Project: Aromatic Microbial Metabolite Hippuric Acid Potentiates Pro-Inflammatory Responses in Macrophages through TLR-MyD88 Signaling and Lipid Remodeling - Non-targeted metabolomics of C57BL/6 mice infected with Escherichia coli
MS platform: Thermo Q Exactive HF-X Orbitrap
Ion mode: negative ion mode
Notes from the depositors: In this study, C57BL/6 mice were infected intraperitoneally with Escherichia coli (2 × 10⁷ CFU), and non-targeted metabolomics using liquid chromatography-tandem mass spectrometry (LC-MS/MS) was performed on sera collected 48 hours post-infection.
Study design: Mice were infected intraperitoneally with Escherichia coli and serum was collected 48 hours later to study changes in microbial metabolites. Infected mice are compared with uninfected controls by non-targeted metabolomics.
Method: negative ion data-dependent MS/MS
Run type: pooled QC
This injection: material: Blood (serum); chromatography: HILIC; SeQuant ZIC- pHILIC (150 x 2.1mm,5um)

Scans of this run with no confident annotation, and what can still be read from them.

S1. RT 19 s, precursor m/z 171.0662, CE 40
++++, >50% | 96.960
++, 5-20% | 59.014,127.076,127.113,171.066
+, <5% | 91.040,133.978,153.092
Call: Composition C8H11O4-; not identified further. The spectrum may be mixed.

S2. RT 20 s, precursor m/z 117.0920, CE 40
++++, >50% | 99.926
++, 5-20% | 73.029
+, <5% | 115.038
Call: Tentative composition C6H13O2-. A better scan would help confirm this. The spectrum may be mixed.

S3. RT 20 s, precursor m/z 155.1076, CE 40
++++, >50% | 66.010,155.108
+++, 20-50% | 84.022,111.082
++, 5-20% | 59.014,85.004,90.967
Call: Likely formula C9H16O2 ([M-H]-, ion C9H15O2-). The spectrum may be mixed.

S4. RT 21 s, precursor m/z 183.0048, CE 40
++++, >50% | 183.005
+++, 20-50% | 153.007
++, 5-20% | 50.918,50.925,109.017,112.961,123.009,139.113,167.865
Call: Composition C6H3N2O5-; not identified further. A better scan would help confirm this. The spectrum may be mixed.

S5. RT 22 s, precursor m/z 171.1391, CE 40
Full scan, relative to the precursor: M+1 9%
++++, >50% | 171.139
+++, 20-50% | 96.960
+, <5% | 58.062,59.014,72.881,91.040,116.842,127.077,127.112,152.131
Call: Tentative composition C10H19O2-. This spectrum alone may not be enough to confirm it.

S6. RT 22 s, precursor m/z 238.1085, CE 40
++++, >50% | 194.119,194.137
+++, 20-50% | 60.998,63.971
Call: Composition C12H16NO4-; not identified further. The spectrum may be mixed.

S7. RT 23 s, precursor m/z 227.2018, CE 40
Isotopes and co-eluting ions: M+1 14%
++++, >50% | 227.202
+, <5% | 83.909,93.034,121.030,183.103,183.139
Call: Likely formula C14H28O2 ([M-H]-, ion C14H27O2-).

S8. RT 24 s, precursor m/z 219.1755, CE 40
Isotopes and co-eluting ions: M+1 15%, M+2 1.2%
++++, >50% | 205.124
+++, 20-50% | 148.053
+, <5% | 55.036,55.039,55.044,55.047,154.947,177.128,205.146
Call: Tentative composition C15H23O-. Much of the strong signal is not assigned to this ion.
